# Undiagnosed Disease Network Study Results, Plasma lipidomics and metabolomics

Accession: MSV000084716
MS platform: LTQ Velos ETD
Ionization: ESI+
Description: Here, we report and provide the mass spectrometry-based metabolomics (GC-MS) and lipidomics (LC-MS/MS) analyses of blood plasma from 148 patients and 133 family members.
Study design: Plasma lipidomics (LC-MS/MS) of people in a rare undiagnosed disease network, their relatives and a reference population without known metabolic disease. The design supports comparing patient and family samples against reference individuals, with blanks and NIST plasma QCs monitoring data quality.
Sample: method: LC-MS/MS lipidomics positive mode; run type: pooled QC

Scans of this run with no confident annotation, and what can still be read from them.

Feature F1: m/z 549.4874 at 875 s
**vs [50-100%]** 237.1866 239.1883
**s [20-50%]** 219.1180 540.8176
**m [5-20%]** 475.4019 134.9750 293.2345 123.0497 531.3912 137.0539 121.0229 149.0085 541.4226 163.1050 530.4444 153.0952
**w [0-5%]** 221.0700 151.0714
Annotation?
Ion formula C35H65O4+; adduct and structure open. A better scan would help confirm this.

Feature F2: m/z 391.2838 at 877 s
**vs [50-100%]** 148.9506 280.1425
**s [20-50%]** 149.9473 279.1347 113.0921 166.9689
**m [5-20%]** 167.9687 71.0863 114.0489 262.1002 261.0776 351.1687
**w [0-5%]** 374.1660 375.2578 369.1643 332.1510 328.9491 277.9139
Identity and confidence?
Ion formula probably C24H39O4+. Much of the strong signal is not assigned to this ion.

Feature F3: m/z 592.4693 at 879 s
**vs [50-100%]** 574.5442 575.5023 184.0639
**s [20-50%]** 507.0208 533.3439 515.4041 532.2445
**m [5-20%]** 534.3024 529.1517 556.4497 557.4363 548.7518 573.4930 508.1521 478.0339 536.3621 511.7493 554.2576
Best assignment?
Ion formula C32H67NO6P+; adduct and structure open. A better scan would help confirm this. Much of the strong signal is not assigned to this ion.

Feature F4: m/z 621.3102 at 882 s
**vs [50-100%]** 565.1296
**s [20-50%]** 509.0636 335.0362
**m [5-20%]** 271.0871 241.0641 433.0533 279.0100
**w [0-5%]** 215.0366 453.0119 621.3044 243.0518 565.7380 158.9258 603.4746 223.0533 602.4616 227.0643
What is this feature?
Ion formula C33H51O7P2+; adduct and structure open. A better scan would help confirm this. Much of the strong signal is not assigned to this ion.

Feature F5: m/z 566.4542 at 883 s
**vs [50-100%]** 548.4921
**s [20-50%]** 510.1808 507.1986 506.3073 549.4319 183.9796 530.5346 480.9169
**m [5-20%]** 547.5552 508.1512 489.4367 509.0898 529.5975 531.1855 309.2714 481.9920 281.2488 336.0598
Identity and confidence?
Ion formula C30H65NO6P+; adduct and structure open. A better scan would help confirm this. Much of the strong signal is not assigned to this ion.

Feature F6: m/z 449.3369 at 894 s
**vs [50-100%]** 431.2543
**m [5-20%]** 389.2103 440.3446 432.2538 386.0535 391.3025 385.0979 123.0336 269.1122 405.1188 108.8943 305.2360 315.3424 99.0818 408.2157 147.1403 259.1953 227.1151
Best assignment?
Ion formula probably C26H45N2O4+. A better scan would help confirm this. Much of the strong signal is not assigned to this ion.

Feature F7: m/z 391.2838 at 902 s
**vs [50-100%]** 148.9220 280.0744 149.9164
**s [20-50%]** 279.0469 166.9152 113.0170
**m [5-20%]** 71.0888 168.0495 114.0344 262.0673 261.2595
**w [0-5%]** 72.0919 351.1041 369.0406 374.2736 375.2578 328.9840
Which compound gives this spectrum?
Ion formula probably C24H39O4+. A better scan would help confirm this. Much of the strong signal is not assigned to this ion.

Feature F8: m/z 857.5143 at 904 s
**vs [50-100%]** 283.0090 [C11H7O9+] 597.4818
**s [20-50%]** 575.5054 [C37H67O4+]
**m [5-20%]** 615.4865 [C37H69NaO3P+]
**w [0-5%]** 601.2382 265.0808 839.6191 415.1810 595.2431 619.3428 577.3158 439.2377 284.0408 203.0735
Annotation?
Likely formula C43H79O13P ([M+Na]+, ion C43H79NaO13P+). Class: Glycerophospholipids. A better scan would help confirm this.
